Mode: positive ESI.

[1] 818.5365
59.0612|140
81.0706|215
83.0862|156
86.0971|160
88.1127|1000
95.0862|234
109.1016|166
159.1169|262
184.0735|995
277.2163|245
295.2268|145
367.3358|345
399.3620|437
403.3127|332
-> Low-mass fragments fit 159.1169 C12H15+, 109.1016 C8H13+, 95.0862 C7H11+, 88.1127 C5H14N+, 86.0971 C5H12N+, 83.0862 C6H11+, 81.0706 C6H9+, 59.0612 C2H7N2+. Observed at 690 s.

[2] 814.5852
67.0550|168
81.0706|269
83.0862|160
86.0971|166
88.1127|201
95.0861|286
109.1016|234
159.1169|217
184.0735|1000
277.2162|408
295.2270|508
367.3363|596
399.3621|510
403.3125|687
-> Low-mass fragments fit 159.1169 C12H15+, 109.1016 C8H13+, 95.0861 C7H11+, 88.1127 C5H14N+, 86.0971 C5H12N+, 83.0862 C6H11+, 81.0706 C6H9+, 67.0550 C5H7+. Observed at 690 s.

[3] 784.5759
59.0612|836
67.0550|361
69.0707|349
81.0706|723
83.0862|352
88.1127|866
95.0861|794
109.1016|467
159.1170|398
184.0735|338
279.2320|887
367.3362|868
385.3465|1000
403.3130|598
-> Low-mass fragments fit 159.1170 C12H15+, 109.1016 C8H13+, 95.0861 C7H11+, 88.1127 C5H14N+, 83.0862 C6H11+, 81.0706 C6H9+, 69.0707 C5H9+, 67.0550 C5H7+, 59.0612 C2H7N2+. Observed at 690 s.

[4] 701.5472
74.0972|59
81.0705|72 = C6H9+
88.1128|41
95.0859|57 = C7H11+
109.1017|48 = C8H13+
135.1172|30
147.1171|51 = C11H15+
161.1331|26
333.2037|917 = C18H30NaO4+
334.2072|105
369.3519|75
370.3549|46
371.3593|27
701.5480|1000 = C45H74NaO4+ precursor
-> Ion C45H74NaO4+, likely [M+Na]+ of C45H74O4; structure open. This ion alone may not settle the call. Estimated probability 0.80. Observed at 690 s.

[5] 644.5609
81.0705|116 = C6H9+
83.0863|73 = C6H11+
95.0860|140 = C7H11+
109.1015|140 = C8H13+
121.1016|71 = C9H13+
135.1171|138 = C10H15+
147.1170|208 = C11H15+
149.1325|89 = C11H17+
161.1327|175 = C12H17+
175.1484|78 = C13H19+
369.3516|1000 = C27H45+
370.3550|130
580.5093|182 = C39H66NO2+ (C2H8O2 lost)
581.5132|62
-> Ion C41H74NO4+, likely [M+NH4]+ of C41H70O4; structure open. Likely class: Steroids and steroid derivatives. Estimated probability 0.86. Observed at 691 s.
Chance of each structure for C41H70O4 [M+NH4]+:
22% CC(C)CCCC(C)C1CCC2C3CC=C4CC(OC(=O)CCCCCCCCCCCCC(=O)O)CCC4(C)C3CCC12C
3% CCOC(=O)CCCCCCCCCCC(=O)OC1CCC2(C)C(=CCC3C2CCC2(C)C(C(C)CCCC(C)C)CCC32)C1 (in silico)
75% something else

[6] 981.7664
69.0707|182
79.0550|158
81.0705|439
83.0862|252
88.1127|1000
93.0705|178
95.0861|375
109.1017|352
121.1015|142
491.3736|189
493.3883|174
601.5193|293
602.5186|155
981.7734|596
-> Low-mass fragments fit 121.1015 C9H13+, 109.1017 C8H13+, 95.0861 C7H11+, 93.0705 C7H9+, 88.1127 C5H14N+, 83.0862 C6H11+, 81.0705 C6H9+, 79.0550 C6H7+, 69.0707 C5H9+. Observed at 691 s.

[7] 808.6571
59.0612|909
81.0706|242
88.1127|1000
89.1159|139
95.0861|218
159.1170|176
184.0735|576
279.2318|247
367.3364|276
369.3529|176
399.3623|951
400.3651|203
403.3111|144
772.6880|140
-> Neutral losses: HCl to 772.6880. Low-mass fragments fit 159.1170 C12H15+, 95.0861 C7H11+, 88.1127 C5H14N+, 81.0706 C6H9+, 59.0612 C2H7N2+. Observed at 691 s.

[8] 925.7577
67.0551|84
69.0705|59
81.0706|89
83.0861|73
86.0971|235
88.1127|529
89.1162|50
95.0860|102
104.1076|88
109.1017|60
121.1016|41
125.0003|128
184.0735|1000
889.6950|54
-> Low-mass fragments fit 109.1017 C8H13+, 104.1076 C5H14NO+, 95.0860 C7H11+, 88.1127 C5H14N+, 86.0971 C5H12N+, 83.0861 C6H11+, 81.0706 C6H9+, 69.0705 C5H9+, 67.0551 C5H7+. Observed at 692 s.

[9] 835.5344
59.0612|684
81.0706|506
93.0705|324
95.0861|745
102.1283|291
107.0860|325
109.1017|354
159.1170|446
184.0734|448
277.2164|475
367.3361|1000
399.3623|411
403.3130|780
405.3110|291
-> Low-mass fragments fit 159.1170 C12H15+, 109.1017 C8H13+, 107.0860 C8H11+, 102.1283 C6H16N+, 95.0861 C7H11+, 93.0705 C7H9+, 81.0706 C6H9+, 59.0612 C2H7N2+. Observed at 692 s.

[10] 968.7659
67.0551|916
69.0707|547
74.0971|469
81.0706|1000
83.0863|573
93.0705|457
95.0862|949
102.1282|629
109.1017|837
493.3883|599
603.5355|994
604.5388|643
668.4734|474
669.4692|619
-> Low-mass fragments fit 109.1017 C8H13+, 102.1282 C6H16N+, 95.0862 C7H11+, 93.0705 C7H9+, 83.0863 C6H11+, 81.0706 C6H9+, 74.0971 C4H12N+, 69.0707 C5H9+, 67.0551 C5H7+. Observed at 693 s.

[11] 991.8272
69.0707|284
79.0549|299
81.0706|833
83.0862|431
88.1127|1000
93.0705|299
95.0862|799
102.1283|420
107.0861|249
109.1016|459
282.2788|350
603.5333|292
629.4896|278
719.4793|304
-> Low-mass fragments fit 109.1016 C8H13+, 107.0861 C8H11+, 102.1283 C6H16N+, 95.0862 C7H11+, 93.0705 C7H9+, 88.1127 C5H14N+, 83.0862 C6H11+, 81.0706 C6H9+, 79.0549 C6H7+, 69.0707 C5H9+. Observed at 693 s.

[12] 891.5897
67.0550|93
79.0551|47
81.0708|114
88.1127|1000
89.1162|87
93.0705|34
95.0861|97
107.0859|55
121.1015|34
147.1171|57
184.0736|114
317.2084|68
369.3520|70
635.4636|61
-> Low-mass fragments fit 147.1171 C11H15+, 107.0859 C8H11+, 95.0861 C7H11+, 88.1127 C5H14N+, 81.0708 C6H9+, 67.0550 C5H7+. Observed at 693 s.

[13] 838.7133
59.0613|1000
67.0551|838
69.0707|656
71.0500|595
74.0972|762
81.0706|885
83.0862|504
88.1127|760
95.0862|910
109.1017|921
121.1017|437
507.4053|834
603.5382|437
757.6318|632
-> Low-mass fragments fit 121.1017 C9H13+, 109.1017 C8H13+, 95.0862 C7H11+, 88.1127 C5H14N+, 83.0862 C6H11+, 81.0706 C6H9+, 74.0972 C4H12N+, 71.0500 C4H7O+, 69.0707 C5H9+, 67.0551 C5H7+, 59.0613 C2H7N2+. Observed at 693 s.

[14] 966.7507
67.0551|761 = C5H7+
69.0707|419 = C5H9+
74.0972|697 = C4H12N+
79.0549|412 = C6H7+
81.0706|1000 = C6H9+
83.0862|584 = C6H11+
93.0705|493 = C7H9+
95.0860|847 = C7H11+
109.1017|676 = C8H13+
121.1014|400 = C9H13+
493.3896|443
567.3835|330 = C37H52NaO3+
603.5351|819
667.4700|797 = C43H64NaO4+
-> Ion formula probably C61H101NNaO6+. This ion alone may not settle the call. Estimated probability 0.88. Observed at 694 s.

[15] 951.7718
67.0550|676 = C5H7+
69.0707|427 = C5H9+
71.0864|309 = C5H11+
79.0550|324 = C6H7+
81.0706|878 = C6H9+
83.0862|1000 = C6H11+
91.0549|302 = C7H7+
93.0704|394 = C7H9+
95.0861|883 = C7H11+
109.1016|611 = C8H13+
115.1124|288 = C7H15O+
507.4046|353
577.5185|443
951.7597|893
-> Ion formula probably C59H103N2O7+. This ion alone may not settle the call. Estimated probability 0.62. Observed at 694 s.

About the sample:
Organism or sample type: Homo sapiens
Preparation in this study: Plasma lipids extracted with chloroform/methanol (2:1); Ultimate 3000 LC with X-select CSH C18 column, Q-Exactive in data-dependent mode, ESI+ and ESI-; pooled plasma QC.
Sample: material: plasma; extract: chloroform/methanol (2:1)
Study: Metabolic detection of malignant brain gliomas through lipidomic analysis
